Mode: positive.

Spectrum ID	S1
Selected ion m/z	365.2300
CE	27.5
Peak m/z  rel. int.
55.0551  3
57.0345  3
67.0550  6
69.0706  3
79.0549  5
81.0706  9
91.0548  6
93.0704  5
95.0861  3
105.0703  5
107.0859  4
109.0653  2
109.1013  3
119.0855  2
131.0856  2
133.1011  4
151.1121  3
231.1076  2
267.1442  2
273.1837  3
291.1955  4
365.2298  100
By mass alone: 151.1121 C10H15O+, 133.1011 C10H13+, 131.0856 C10H11+, 119.0855 C9H11+, 109.1013 C8H13+, 109.0653 C7H9O+, 107.0859 C8H11+, 105.0703 C8H9+, 95.0861 C7H11+, 93.0704 C7H9+, 91.0548 C7H7+. Commonly read as 91.0548 (benzyl or tropylium), though other structures fit.

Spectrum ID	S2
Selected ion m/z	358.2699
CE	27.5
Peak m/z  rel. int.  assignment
69.0707  5  C5H9+
86.0971  100  C5H12N+
177.0548  5  C10H9O3+
199.1805  34  C11H23N2O+
227.1754  11  C12H23N2O2+
C18H36N3O4+; most likely C18H35N3O4 as [M+H]+. No structure assigned.
Chance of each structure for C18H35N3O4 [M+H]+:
Leu-leu-leu, CC(C)CC(N)C(=O)NC(CC(C)C)C(=O)NC(CC(C)C)C(=O)O (15%)
Ile-Ile-Ile, CCC(C)C(N)C(=O)NC(C(=O)NC(C(=O)O)C(C)CC)C(C)CC (4%)
none of these (81%)

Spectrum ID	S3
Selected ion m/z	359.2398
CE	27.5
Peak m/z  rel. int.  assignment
60.0565  12
70.0659  100  C4H8N+
72.0815  19  C4H10N+
84.0450  7  C4H6NO+
84.0814  17  C5H10N+
86.0970  30  C5H12N+
111.0445  8  C6H7O2+
112.0872  22  C5H10N3+
116.0709  19  C5H10NO2+
129.1023  7  C6H13N2O+
139.0390  13  C7H7O3+
145.0971  10  C6H13N2O2+
147.0764  7  C5H11N2O3+
166.0860  19  C9H12NO2+
167.0583  7
167.0899  24
173.0921  9  C7H13N2O3+
175.1189  7  C6H15N4O2+
183.1244  8  C8H15N4O+
187.1080  7  C8H15N2O3+
246.1567  18  C9H20N5O3+
359.2391  88  C15H31N6O4+ precursor
C15H31N6O4+; most likely C15H30N6O4 as [M+H]+. No structure assigned.
Chance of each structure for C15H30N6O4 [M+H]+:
Arg-Leu-Ala, CC(C)CC(NC(=O)C(N)CCCN=C(N)N)C(=O)NC(C)C(=O)O (16%)
Arg-Ile-Ala, CCC(C)C(NC(=O)C(N)CCCN=C(N)N)C(=O)NC(C)C(=O)O (9%)
none of these (75%)

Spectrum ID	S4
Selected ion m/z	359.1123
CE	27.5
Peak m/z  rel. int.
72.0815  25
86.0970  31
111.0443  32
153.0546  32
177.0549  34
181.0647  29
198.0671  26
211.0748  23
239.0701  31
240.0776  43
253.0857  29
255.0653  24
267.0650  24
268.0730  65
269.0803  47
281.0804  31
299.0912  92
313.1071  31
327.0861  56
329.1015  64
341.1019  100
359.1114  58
Neutral losses: H2O to 341.1019, CH2O to 329.1015, CH4O to 327.0861, C2H4O2 to 299.0912. By mass alone: 153.0546 C8H9O3+, 111.0443 C6H7O2+, 86.0970 C5H12N+. Commonly read as 86.0970 (leucine or isoleucine immonium), though other structures fit.

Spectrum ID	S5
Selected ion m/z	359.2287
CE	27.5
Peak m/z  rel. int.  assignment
69.0706  9  C5H9+
70.0659  8  C4H8N+
72.0815  7  C4H10N+
84.0450  5  C4H6NO+
84.0814  10  C5H10N+
86.0970  100  C5H12N+
87.0558  7  C3H7N2O+
98.0241  5  C4H4NO2+
110.0717  8  C5H8N3+
117.0337  8  C8H5O+
120.0809  6  C8H10N+
129.1025  7  C6H13N2O+
141.1021  14  C7H13N2O+
145.0283  19  C9H5O2+
155.1179  12  C8H15N2O+
166.0864  6  C9H12NO2+
177.0547  31  C10H9O3+
178.0581  9
183.1127  12  C9H15N2O2+
200.1393  41  C9H18N3O2+
228.1343  21  C10H18N3O3+
246.1444  6  C10H20N3O4+
Tentatively Asn-Leu-Ile, CCC(C)C(NC(=O)C(CC(C)C)NC(=O)C(N)CC(N)=O)C(=O)O or a related isomer (C16H30N4O5, [M+H]+). Likely class: Polypeptides.
Chance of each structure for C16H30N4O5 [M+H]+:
Asn-Ile-Ile, CCC(C)C(NC(=O)C(NC(=O)C(N)CC(N)=O)C(C)CC)C(=O)O (10%)
Asn-Ile-Leu, CCC(C)C(NC(=O)C(N)CC(N)=O)C(=O)NC(CC(C)C)C(=O)O (4%)
Asn-Leu-Ile, CCC(C)C(NC(=O)C(CC(C)C)NC(=O)C(N)CC(N)=O)C(=O)O (4%)
none of these (82%)

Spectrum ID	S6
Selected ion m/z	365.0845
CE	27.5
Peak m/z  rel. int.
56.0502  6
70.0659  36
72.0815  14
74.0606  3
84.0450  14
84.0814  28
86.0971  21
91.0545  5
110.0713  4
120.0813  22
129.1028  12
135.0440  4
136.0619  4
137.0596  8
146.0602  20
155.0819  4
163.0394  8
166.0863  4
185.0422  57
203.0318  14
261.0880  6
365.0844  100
Neutral losses: C6H10O5 to 203.0318. By mass alone: 155.0819 C7H11N2O2+, 136.0619 C5H6N5+, 129.1028 C6H13N2O+, 120.0813 C8H10N+, 110.0713 C5H8N3+, 91.0545 C7H7+, 84.0450 C4H6NO+, 74.0606 C3H8NO+. Commonly read as 120.0813 (phenylalanine immonium), 84.0450 (glutamate or glutamine fragment), though other structures fit.

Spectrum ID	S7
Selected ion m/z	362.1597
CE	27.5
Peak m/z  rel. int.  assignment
70.0659  14  C4H8N+
72.0815  18  C4H10N+
84.0449  4  C4H6NO+
84.0814  9  C5H10N+
86.0970  30  C5H12N+
91.0547  14  C7H7+
93.0340  10  C6H5O+
110.0717  7
111.0444  20  C6H7O2+
116.0711  4  C5H10NO2+
119.0495  10  C8H7O+
120.0810  11  C8H10N+
125.0599  35  C7H9O2+
129.1022  4
137.0597  22  C8H9O2+
149.0597  100  C9H9O2+
153.0546  91  C8H9O3+
177.0549  7  C10H9O3+
185.1647  9
195.0652  92  C10H11O4+
331.1174  7  C18H19O6+
362.1596  72  C19H24NO6+ precursor
C19H24NO6+; most likely C19H23NO6 as [M+H]+. No structure assigned.

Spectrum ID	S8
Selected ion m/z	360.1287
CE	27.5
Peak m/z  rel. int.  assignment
70.0659  16
72.0815  13
84.0450  6
84.0814  13
85.0290  13  C4H5O2+
86.0970  14
117.0336  5  C8H5O+
120.0809  4
129.1023  7
135.0441  15  C8H7O2+
145.0285  11  C9H5O2+
145.0491  4  C6H9O4+
163.0389  100  C9H7O3+
181.0495  42  C9H9O4+
[M+NH4]+ of C15H18O9; probably Glucocaffeic acid, O=C(O)C=Cc1ccc(OC2OC(CO)C(O)C(O)C2O)c(O)c1 or a near isomer. Likely class: Organooxygen compounds.
Chance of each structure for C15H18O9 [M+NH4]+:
Glucocaffeic acid, O=C(O)C=Cc1ccc(OC2OC(CO)C(O)C(O)C2O)c(O)c1 (21%)
Caffeic acid 3-glucoside, O=C(O)C=Cc1ccc(O)c(OC2OC(CO)C(O)C(O)C2O)c1 (21%)
Caffeic acid hexoside, O=C(C=Cc1ccc(O)c(O)c1)OC1OC(CO)C(O)C(O)C1O (11%)
none of these (47%)

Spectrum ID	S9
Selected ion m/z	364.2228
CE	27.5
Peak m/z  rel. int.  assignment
55.0551  8  C4H7+
70.0659  11  C4H8N+
72.0815  100  C4H10N+
84.0814  4  C5H10N+
86.0971  6  C5H12N+
120.0809  11  C8H10N+
166.0861  5  C9H12NO2+
171.1491  37  C9H19N2O+
177.0782  5
199.1441  16  C10H19N2O2+
320.1855  17  C18H26NO4+
[M+H]+ of C19H29N3O4; probably Val-Val-Phe, CC(C)C(N)C(=O)NC(C(=O)NC(Cc1ccccc1)C(=O)O)C(C)C or a near isomer. Likely class: Polypeptides.
Chance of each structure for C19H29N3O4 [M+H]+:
Val-Val-Phe, CC(C)C(N)C(=O)NC(C(=O)NC(Cc1ccccc1)C(=O)O)C(C)C (74%)
none of these (26%)

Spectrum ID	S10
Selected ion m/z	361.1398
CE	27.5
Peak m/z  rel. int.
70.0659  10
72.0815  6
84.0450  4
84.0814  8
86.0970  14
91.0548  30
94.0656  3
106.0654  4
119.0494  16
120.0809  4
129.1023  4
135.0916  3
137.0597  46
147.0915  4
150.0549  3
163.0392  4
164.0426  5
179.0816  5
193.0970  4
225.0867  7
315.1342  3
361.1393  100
Tentative formulas, best first: C18H21N2O6+ (84% of fragment height). If right, neutral C18H20N2O6, [M+H]+. If C18H21N2O6+: fragment formulas: 315.1342 C17H19N2O4+, 225.0867 C10H13N2O4+, 193.0970 C10H13N2O2+, 179.0816 C9H11N2O2+, 163.0392 C9H7O3+, 150.0549 C8H8NO2+, 147.0915 C9H11N2+, 137.0597 C8H9O2+, 135.0916 C8H11N2+, 129.1023 C6H13N2O+, 120.0809 C8H10N+, 119.0494 C8H7O+, 106.0654 C7H8N+, 94.0656 C6H8N+, 91.0548 C7H7+, 86.0970 C5H12N+, 84.0814 C5H10N+, 84.0450 C4H6NO+, 72.0815 C4H10N+, 70.0659 C4H8N+.

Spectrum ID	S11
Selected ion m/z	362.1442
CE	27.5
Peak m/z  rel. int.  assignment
69.0343  10  C4H5O+
72.0815  6  C4H10N+
82.0658  7  C5H8N+
84.0450  7  C4H6NO+
85.0290  23  C4H5O2+
86.0971  9  C5H12N+
97.0289  7  C5H5O2+
110.0603  9  C6H8NO+
111.0680  8
122.0966  8  C8H12N+
128.0708  14  C6H10NO2+
138.0912  18  C8H12NO+
140.0702  7  C7H10NO2+
151.0991  7
154.0861  17  C8H12NO2+
156.1018  15  C8H14NO2+
166.0862  13  C9H12NO2+
168.1020  26  C9H14NO2+
182.0811  22  C9H12NO3+
200.0917  100  C9H14NO4+
318.1538  9
362.1450  27  C15H24NO9+ precursor
C15H24NO9+; most likely C15H23NO9 as [M+H]+. No structure assigned.

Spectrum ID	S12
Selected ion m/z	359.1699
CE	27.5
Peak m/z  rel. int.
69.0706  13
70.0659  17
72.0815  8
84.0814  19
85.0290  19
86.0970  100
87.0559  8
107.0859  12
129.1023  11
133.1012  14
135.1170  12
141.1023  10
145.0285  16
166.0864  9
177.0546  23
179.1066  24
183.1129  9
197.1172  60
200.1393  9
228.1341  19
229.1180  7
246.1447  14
Neutral losses: C6H10O5 to 197.1172, C6H12O6 to 179.1066. By mass alone: 166.0864 C9H12NO2+, 141.1023 C7H13N2O+, 135.1170 C10H15+, 133.1012 C10H13+, 129.1023 C6H13N2O+, 107.0859 C8H11+, 86.0970 C5H12N+, 85.0290 C4H5O2+. Commonly read as 86.0970 (leucine or isoleucine immonium), though other structures fit.

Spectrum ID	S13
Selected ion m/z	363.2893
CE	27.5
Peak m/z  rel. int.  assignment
55.0550  4  C4H7+
57.0707  5  C4H9+
67.0551  7  C5H7+
69.0707  6  C5H9+
71.0861  5  C5H11+
81.0705  10  C6H9+
93.0703  5  C7H9+
95.0860  10  C7H11+
107.0857  5  C8H11+
109.0651  17  C7H9O+
119.0857  4  C9H11+
123.0806  43  C8H11O+
179.1429  100  C12H19O+
331.2635  5  C22H35O2+
363.2890  53  C23H39O3+ precursor
Tentatively methyl 11-(3,4-dimethyl-5-pentylfuran-2-yl)undec-10-enoate, CCCCCc1oc(C=CCCCCCCCCC(=O)OC)c(C)c1C or a related isomer (C23H38O3, [M+H]+). Likely class: Fatty Acyls.
Chance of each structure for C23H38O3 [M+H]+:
methyl 11-(3,4-dimethyl-5-pentylfuran-2-yl)undec-10-enoate, CCCCCc1oc(C=CCCCCCCCCC(=O)OC)c(C)c1C (58%)
none of these (42%)

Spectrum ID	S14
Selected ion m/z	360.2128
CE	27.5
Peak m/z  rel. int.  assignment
70.0659  13  C4H8N+
72.0815  18  C4H10N+
84.0449  9  C4H6NO+
84.0814  10  C5H10N+
85.0289  4  C4H5O2+
86.0970  100  C5H12N+
118.0865  6  C5H12NO2+
129.1024  6  C6H13N2O+
147.0439  6  C9H7O2+
163.0390  22  C9H7O3+
179.0855  7  C14H11+
181.0497  11  C9H9O4+
183.0805  9  C13H11O+
199.1805  25  C11H23N2O+
207.0805  14
215.1392  6  C10H19N2O3+
227.1753  9  C12H23N2O2+
235.0753  24
239.0702  15
247.1289  4  C10H19N2O5+
252.1017  10
281.0810  14
Ion formula probably C16H30N3O6+.
Chance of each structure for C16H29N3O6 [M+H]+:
Leu-Glu-Val, CC(C)CC(N)C(=O)NC(CCC(=O)O)C(=O)NC(C(=O)O)C(C)C (12%)
Leu-Ile-Asp, CCC(C)C(NC(=O)C(N)CC(C)C)C(=O)NC(CC(=O)O)C(=O)O (9%)
Ile-Ile-Asp, CCC(C)C(N)C(=O)NC(C(=O)NC(CC(=O)O)C(=O)O)C(C)CC (7%)
Glu-Ile-Val, CCC(C)C(NC(=O)C(N)CCC(=O)O)C(=O)NC(C(=O)O)C(C)C (7%)
Ile-Leu-Asp, CCC(C)C(N)C(=O)NC(CC(C)C)C(=O)NC(CC(=O)O)C(=O)O (6%)
none of these (59%)

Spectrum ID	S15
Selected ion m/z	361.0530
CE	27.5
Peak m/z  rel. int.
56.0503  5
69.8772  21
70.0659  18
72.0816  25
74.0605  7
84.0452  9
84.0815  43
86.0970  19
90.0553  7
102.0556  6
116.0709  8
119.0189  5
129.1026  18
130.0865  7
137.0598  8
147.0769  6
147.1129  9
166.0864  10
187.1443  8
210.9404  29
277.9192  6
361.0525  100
By mass alone: 147.1129 C6H15N2O2+, 147.0769 C5H11N2O3+, 137.0598 C8H9O2+, 130.0865 C6H12NO2+, 129.1026 C6H13N2O+, 116.0709 C5H10NO2+, 102.0556 C4H8NO2+, 90.0553 C3H8NO2+, 86.0970 C5H12N+, 74.0605 C3H8NO+. Commonly read as 86.0970 (leucine or isoleucine immonium), though other structures fit.

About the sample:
Species named by the depositors: Portulaca oleracea
Instrument: Q Exactive
Study: Reference metabolome of Portulaca oleracea, several tissues, redundant spectra removed
